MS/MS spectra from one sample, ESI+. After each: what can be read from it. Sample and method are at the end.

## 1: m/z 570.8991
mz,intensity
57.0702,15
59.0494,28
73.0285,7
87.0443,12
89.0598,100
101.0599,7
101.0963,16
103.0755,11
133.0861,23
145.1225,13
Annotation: Small ions: 101.0963 C6H13O+, 89.0598 C4H9O2+, 59.0494 C3H7O+. Formula: undetermined. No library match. It comes off at 19.3 min.

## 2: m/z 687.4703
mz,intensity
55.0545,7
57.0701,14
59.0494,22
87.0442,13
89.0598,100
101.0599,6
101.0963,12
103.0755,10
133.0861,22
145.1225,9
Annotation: Small ions: 89.0598 C4H9O2+, 59.0494 C3H7O+, 57.0701 C4H9+. Tentative formulas, best first: C37H67O11+, score 0.19. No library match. It comes off at 19.3 min.

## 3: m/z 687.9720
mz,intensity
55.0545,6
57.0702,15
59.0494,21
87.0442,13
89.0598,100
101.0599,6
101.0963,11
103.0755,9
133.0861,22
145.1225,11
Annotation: Small ions: 89.0598 C4H9O2+, 59.0494 C3H7O+, 57.0702 C4H9+. Formula: undetermined. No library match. It comes off at 19.3 min.

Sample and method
Instrument: Q Exactive HF
This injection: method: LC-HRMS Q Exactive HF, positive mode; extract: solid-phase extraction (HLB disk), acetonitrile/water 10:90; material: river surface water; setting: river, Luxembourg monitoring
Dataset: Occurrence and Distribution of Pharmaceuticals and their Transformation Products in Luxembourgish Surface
